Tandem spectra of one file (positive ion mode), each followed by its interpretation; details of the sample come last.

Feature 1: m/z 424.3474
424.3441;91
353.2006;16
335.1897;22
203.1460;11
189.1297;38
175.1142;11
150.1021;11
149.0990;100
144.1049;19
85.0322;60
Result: Tentative composition C25H46NO4+. A better scan would help confirm this. Some main peaks are unassigned, so the spectrum may be mixed. Retention time: 404 s.

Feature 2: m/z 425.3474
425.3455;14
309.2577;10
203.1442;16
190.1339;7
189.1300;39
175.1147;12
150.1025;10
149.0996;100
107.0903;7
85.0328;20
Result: Tentative composition C29H45O2+. Some main peaks are unassigned, so the spectrum may be mixed. Retention time: 407 s.

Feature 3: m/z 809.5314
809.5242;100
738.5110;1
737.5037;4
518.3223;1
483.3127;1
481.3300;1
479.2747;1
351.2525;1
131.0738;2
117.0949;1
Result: Tentative composition C39H78NaO15+. This ion alone may not settle the call. Retention time: 402 s.

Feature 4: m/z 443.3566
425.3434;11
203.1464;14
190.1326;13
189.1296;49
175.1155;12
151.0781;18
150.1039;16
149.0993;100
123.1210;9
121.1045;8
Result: Tentative composition C29H47O3+. A better scan would help confirm this. Some main peaks are unassigned, so the spectrum may be mixed. Retention time: 405 s.

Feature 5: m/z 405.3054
369.2782;28 [C25H37O2+ (2 H2O lost)]
355.2633;69 [C24H35O2+ (CH6O2 lost)]
337.2549;31 [C24H33O+ (CH8O3 lost)]
310.2596;29
309.2599;100 [C23H33+ (C2H8O4 lost)]
215.1832;30
201.1660;22 [C15H21+]
199.1508;22 [C15H19+]
145.1042;55
133.1047;21
Result: [M+H]+ of C25H40O4; best candidate, uncertain: methyl (3alpha)-3-hydroxy-12-oxocholan-24-oate, COC(=O)CCC(C)C1CCC2C3CCC4CC(O)CCC4(C)C3CC(=O)C12C. Likely class: Steroids and steroid derivatives. A better scan would help confirm this. Confidence 0.51. Retention time: 407 s.
Structure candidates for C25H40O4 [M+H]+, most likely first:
  methyl (3alpha)-3-hydroxy-12-oxocholan-24-oate, COC(=O)CCC(C)C1CCC2C3CCC4CC(O)CCC4(C)C3CC(=O)C12C (51%)
  7b-Hydroxy-3-oxo-5b-cholan-24-oate, COC(=O)CCC(C)C1CCC2C3C(O)CC4CC(=O)CCC4(C)C3CCC12C (6%)
  COC(=O)CCC(C)C1CCC2C3CCC4CCCCC4(C)C3C(O)C(=O)C12C (6%)
  COC1CCC2(C)C(CCC3C2CC(=O)C2(C)C(C(C)CCC(=O)O)CCC32)C1 (3%)
  other (34%)

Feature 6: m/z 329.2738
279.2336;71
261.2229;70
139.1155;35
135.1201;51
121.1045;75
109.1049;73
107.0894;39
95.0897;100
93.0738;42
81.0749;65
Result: Likely formula C19H36O4 ([M+H]+, ion C19H37O4+). Some main peaks are unassigned, so the spectrum may be mixed. Retention time: 398 s.

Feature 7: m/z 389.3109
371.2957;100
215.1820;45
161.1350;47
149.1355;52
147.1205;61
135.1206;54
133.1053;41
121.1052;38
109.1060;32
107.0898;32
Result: Tentative composition C25H41O3+. A better scan would help confirm this. Some main peaks are unassigned, so the spectrum may be mixed. Retention time: 426 s.

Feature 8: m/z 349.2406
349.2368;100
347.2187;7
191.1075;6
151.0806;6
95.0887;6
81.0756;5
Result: Tentative composition C21H33O4+. A better scan would help confirm this. Retention time: 421 s.

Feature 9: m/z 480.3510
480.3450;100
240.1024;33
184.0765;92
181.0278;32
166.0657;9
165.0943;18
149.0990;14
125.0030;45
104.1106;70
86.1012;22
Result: Likely formula C24H50NO6P ([M+H]+, ion C24H51NO6P+). Retention time: 414 s.

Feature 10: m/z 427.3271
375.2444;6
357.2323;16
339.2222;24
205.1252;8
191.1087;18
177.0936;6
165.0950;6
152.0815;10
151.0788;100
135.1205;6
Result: Likely formula C28H42O3 ([M+H]+, ion C28H43O3+). Some main peaks are unassigned, so the spectrum may be mixed. Retention time: 436 s.

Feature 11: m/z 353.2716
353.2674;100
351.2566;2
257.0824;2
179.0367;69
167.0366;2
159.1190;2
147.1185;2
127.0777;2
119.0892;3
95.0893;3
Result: Tentative composition C21H37O4+. A better scan would help confirm this. Retention time: 386 s.

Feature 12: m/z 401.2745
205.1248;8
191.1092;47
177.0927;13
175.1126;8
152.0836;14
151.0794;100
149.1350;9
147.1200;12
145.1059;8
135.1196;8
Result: Tentative composition C25H37O4+. A better scan would help confirm this. Some main peaks are unassigned, so the spectrum may be mixed. Retention time: 434 s.

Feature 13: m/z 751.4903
751.4824;100 [C36H72NaO14+ (precursor)]
681.4699;1
680.4639;2
679.4598;6 [C33H68NaO12+ (C3H4O2 lost)]
131.0743;1
Result: Tentative composition C36H72NaO14+. This ion alone may not settle the call. Confidence 0.75. Retention time: 382 s.

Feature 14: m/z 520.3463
520.3405;21 [C26H51NO7P+ (precursor)]
502.3297;5 [C26H49NO6P+ (H2O lost)]
337.2758;4
258.1119;3
185.0794;7
184.0761;100
125.0033;5
104.1110;22
86.1008;4
Result: Likely formula C26H50NO7P ([M+H]+, ion C26H51NO7P+). Confidence 0.98. Retention time: 388 s.

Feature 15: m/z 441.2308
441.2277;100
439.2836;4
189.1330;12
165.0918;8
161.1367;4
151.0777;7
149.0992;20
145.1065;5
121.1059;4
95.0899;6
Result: Tentative composition C24H34NaO6+. A better scan would help confirm this. Retention time: 422 s.

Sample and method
Organism: Mus musculus
MS platform: impact
Study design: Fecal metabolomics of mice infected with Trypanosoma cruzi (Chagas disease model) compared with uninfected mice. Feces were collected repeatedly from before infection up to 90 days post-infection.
Sample: method: LC-MS C18 positive ESI, maXis Impact; latitude and longitude as deposited: 32.84 N, 117.26 W; material: feces; health: Chagas disease (infected); infection phase: post; extract: 50% methanol; treatment: Trypanosoma cruzi infection (CL+Luc); time: day 7 post-infection
